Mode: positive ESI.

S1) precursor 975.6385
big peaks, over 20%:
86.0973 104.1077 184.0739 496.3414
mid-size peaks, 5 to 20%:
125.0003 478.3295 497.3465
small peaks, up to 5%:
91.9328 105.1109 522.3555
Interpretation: Low-mass fragments fit 104.1077 C5H14NO+, 86.0973 C5H12N+. Possible markers: 104.1077 (choline). No formula scored well. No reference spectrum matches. Observed at 4.0 min.

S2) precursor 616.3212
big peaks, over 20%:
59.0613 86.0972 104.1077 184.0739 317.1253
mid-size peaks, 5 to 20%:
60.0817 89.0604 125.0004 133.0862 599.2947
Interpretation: Tentatively the lipid LPC 22:6;O3 (C30H50NO10P, [M+H]+). Observed at 4.0 min.
Fragment ions: 60.0817 = C3H10N+; 86.0972 = C5H12N+; 89.0604 = C4H9O2+; 104.1077 = C5H14NO+; 125.0004 = C2H6O4P+; 133.0862 = C6H13O3+

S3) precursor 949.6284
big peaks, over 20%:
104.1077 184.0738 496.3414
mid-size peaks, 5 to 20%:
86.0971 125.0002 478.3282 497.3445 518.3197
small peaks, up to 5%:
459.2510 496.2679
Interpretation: Low-mass fragments fit 104.1077 C5H14NO+, 86.0971 C5H12N+. Possible markers: 104.1077 (choline). No formula scored well. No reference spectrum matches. Observed at 4.0 min.

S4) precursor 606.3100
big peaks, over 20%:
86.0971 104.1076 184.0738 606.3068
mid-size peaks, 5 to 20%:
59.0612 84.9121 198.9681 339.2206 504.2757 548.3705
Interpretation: Low-mass fragments fit 104.1076 C5H14NO+, 86.0971 C5H12N+, 59.0612 C2H7N2+. Possible markers: 104.1076 (choline). No formula scored well. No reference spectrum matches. Observed at 4.1 min.

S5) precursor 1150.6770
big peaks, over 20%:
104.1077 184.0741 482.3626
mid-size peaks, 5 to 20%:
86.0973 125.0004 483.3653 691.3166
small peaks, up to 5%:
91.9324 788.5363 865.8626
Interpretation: Low-mass fragments fit 104.1077 C5H14NO+, 86.0973 C5H12N+. Possible markers: 104.1077 (choline). No formula scored well. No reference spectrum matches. Observed at 4.4 min.

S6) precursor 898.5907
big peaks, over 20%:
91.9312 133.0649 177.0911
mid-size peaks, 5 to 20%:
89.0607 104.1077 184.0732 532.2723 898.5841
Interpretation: Low-mass fragments fit 104.1077 C5H14NO+, 89.0607 C4H9O2+. No formula scored well. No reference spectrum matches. Observed at 4.4 min.

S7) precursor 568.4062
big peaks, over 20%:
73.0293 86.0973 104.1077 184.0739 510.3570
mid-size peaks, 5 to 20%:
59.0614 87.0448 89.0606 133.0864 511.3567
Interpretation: Low-mass fragments fit 104.1077 C5H14NO+, 89.0606 C4H9O2+, 87.0448 C4H7O2+, 86.0973 C5H12N+, 73.0293 C3H5O2+, 59.0614 C2H7N2+. Possible markers: 104.1077 (choline). No formula scored well. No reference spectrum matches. Observed at 4.4 min.

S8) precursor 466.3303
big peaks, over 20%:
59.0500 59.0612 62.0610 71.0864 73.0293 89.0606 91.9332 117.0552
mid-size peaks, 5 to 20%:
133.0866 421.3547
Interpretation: Tentatively the lipid LPE O-18:1 (C23H48NO6P, [M+H]+). Observed at 4.7 min.
Fragment ions: 59.0500 = C3H7O+; 62.0610 = C2H8NO+; 71.0864 = C5H11+; 73.0293 = C3H5O2+; 117.0552 = C5H9O3+

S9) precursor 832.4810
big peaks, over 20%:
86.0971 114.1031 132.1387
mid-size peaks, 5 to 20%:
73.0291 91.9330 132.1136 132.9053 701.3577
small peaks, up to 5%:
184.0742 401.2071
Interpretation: Low-mass fragments fit 132.1387 C7H18NO+, 132.1136 C5H14N3O+, 86.0971 C5H12N+, 73.0291 C3H5O2+. No formula scored well. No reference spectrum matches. Observed at 4.7 min.

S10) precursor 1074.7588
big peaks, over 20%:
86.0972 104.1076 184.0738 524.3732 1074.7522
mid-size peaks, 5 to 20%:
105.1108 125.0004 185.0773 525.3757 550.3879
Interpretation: Low-mass fragments fit 104.1076 C5H14NO+, 86.0972 C5H12N+. Possible markers: 104.1076 (choline). No formula scored well. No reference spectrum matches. Observed at 5.0 min.

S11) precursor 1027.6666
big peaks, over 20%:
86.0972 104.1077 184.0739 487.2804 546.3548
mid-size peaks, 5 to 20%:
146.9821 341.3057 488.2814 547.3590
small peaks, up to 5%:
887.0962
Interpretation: Low-mass fragments fit 104.1077 C5H14NO+, 86.0972 C5H12N+. Possible markers: 104.1077 (choline). No formula scored well. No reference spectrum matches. Observed at 5.1 min.

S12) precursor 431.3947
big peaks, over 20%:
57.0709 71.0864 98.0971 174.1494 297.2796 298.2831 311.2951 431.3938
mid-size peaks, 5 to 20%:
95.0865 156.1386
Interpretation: Low-mass fragments fit 98.0971 C6H12N+, 95.0865 C7H11+, 71.0864 C5H11+, 57.0709 C4H9+. No formula scored well. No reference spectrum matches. Observed at 5.1 min.

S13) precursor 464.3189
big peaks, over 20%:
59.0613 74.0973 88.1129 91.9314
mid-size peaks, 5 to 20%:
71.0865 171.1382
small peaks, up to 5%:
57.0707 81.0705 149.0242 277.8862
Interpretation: Low-mass fragments fit 88.1129 C5H14N+, 74.0973 C4H12N+, 71.0865 C5H11+, 59.0613 C2H7N2+. No formula scored well. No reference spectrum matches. Observed at 5.1 min.

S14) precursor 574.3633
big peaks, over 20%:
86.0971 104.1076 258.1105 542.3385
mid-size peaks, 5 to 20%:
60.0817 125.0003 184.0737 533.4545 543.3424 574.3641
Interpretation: Ion formula probably C28H58KNO6P+. Observed at 5.2 min.
Fragment ions: 60.0817 = C3H10N+; 86.0971 = C5H12N+; 104.1076 = C5H14NO+; 542.3385 = C27H54KNO5P+ (CH4O lost); 574.3641 = precursor

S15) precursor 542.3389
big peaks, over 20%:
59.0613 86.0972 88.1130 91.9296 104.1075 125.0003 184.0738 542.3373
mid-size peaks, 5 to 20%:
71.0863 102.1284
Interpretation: Low-mass fragments fit 104.1075 C5H14NO+, 102.1284 C6H16N+, 88.1130 C5H14N+, 86.0972 C5H12N+, 71.0863 C5H11+, 59.0613 C2H7N2+. Possible markers: 104.1075 (choline). No formula scored well. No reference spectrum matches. Observed at 5.5 min.

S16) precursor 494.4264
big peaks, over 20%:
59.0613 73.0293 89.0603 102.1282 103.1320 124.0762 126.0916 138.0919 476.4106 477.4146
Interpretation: Low-mass fragments fit 102.1282 C6H16N+, 89.0603 C4H9O2+, 73.0293 C3H5O2+, 59.0613 C2H7N2+. Possible markers: 89.0603 (polyethylene glycol unit). No formula scored well. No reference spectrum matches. Observed at 5.7 min.

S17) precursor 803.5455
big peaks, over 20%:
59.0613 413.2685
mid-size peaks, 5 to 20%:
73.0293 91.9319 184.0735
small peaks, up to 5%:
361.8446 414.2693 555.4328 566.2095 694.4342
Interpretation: The ion is C48H76NaO8+. Much of the strong signal is not assigned to this ion. Observed at 5.8 min.

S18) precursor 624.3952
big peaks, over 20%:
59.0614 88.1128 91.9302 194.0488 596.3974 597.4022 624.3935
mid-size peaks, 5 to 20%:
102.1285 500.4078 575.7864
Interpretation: Low-mass fragments fit 102.1285 C6H16N+, 88.1128 C5H14N+, 59.0614 C2H7N2+. No formula scored well. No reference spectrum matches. Observed at 5.9 min.

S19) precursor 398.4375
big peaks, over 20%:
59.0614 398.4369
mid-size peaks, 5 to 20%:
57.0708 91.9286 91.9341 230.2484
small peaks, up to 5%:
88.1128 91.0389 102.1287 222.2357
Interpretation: Low-mass fragments fit 102.1287 C6H16N+, 91.0389 C3H7O3+, 88.1128 C5H14N+, 59.0614 C2H7N2+, 57.0708 C4H9+. No formula scored well. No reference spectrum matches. Observed at 6.0 min.

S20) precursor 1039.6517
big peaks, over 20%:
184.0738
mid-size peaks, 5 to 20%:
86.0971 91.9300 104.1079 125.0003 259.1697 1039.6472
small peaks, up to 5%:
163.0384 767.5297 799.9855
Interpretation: Low-mass fragments fit 104.1079 C5H14NO+, 86.0971 C5H12N+. No formula scored well. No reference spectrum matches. Observed at 6.0 min.

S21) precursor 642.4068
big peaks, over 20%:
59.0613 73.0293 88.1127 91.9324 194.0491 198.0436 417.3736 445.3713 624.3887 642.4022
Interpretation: Low-mass fragments fit 88.1127 C5H14N+, 73.0293 C3H5O2+, 59.0613 C2H7N2+. No formula scored well. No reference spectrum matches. Observed at 6.4 min.

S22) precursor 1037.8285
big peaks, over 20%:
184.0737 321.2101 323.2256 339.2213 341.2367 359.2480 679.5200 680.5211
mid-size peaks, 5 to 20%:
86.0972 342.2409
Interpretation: Low-mass fragments fit 86.0972 C5H12N+. No formula scored well. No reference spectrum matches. Observed at 6.7 min.

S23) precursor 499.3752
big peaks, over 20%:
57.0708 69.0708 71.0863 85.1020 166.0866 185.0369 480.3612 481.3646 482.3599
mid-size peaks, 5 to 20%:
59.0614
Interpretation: Precursor loses H2O to 481.3646. Low-mass fragments fit 85.1020 C6H13+, 71.0863 C5H11+, 69.0708 C5H9+, 59.0614 C2H7N2+, 57.0708 C4H9+. No formula scored well. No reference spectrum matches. Observed at 6.8 min.

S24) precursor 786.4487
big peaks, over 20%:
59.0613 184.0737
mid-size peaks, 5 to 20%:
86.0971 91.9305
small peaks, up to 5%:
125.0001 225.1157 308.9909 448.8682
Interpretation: Low-mass fragments fit 86.0971 C5H12N+, 59.0613 C2H7N2+. No formula scored well. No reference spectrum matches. Observed at 7.0 min.

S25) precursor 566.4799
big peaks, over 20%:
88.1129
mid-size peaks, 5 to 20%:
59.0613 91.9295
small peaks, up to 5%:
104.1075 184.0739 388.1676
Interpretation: Low-mass fragments fit 88.1129 C5H14N+, 59.0613 C2H7N2+. No formula scored well. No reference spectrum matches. Observed at 7.0 min.

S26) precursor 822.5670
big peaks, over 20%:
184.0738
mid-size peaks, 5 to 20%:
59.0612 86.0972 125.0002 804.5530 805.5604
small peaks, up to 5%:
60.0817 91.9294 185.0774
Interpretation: C46H81NO9P+; most likely C46H80NO9P as [M+H]+. No structure assigned. Class: Glycerophospholipids. Observed at 7.2 min.
Fragment ions: 86.0972 = C5H12N+; 125.0002 = C2H6O4P+; 804.5530 = C46H79NO8P+ (H2O lost)

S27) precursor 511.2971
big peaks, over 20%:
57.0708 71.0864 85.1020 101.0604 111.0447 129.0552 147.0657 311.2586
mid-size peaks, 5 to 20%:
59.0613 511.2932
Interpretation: Ion formula probably C29H45NaO4P+. This ion alone may not settle the call. Observed at 7.4 min.
Fragment ions: 57.0708 = C4H9+; 71.0864 = C5H11+; 85.1020 = C6H13+; 511.2932 = precursor

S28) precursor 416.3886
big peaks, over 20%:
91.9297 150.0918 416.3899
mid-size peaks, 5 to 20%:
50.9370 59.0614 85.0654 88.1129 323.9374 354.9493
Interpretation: Low-mass fragments fit 88.1129 C5H14N+, 59.0614 C2H7N2+. No formula scored well. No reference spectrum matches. Observed at 7.4 min.

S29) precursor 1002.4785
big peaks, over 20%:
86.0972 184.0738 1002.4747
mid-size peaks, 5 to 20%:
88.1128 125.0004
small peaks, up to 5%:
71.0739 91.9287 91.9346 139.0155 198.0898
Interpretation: Low-mass fragments fit 88.1128 C5H14N+, 86.0972 C5H12N+. No formula scored well. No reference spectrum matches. Observed at 7.5 min.

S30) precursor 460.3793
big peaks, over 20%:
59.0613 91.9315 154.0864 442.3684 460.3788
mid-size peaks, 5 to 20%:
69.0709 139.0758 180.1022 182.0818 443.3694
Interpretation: Low-mass fragments fit 69.0709 C5H9+, 59.0613 C2H7N2+. No formula scored well. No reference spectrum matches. Observed at 7.7 min.

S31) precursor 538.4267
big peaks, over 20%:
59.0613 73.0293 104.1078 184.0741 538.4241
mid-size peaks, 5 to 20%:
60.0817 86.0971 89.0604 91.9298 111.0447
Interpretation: Tentatively the lipid LPC O-20:0 (C28H60NO6P, [M+H]+). Observed at 7.7 min.
Fragment ions: 60.0817 = C3H10N+; 73.0293 = C3H5O2+; 86.0971 = C5H12N+; 104.1078 = C5H14NO+; 111.0447 = C6H7O2+; 538.4241 = precursor

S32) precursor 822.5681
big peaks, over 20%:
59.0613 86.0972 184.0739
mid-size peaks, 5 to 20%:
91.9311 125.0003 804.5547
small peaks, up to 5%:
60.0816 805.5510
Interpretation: Likely the lipid PC 38:6;O (C46H80NO9P, [M+H]+). Observed at 7.9 min.
Fragment ions: 86.0972 = C5H12N+; 125.0003 = C2H6O4P+; 804.5547 = C46H79NO8P+ (H2O lost)

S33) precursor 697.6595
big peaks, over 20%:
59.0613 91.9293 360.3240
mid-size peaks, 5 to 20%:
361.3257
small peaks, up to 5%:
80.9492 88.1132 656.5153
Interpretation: Ion formula probably C44H86N2NaO2+. Observed at 8.3 min.
Fragment ions: 59.0613 = C2H7N2+; 360.3240 = C22H43NNaO+

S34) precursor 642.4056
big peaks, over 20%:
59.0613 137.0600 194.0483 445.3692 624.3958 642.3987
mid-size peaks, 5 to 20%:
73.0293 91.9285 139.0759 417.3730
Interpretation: Precursor loses H2O to 624.3958. Low-mass fragments fit 73.0293 C3H5O2+, 59.0613 C2H7N2+. No formula scored well. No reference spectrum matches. Observed at 8.5 min.

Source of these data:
Organism or sample type: Homo sapiens
MS platform: Q-Exactive
Preparation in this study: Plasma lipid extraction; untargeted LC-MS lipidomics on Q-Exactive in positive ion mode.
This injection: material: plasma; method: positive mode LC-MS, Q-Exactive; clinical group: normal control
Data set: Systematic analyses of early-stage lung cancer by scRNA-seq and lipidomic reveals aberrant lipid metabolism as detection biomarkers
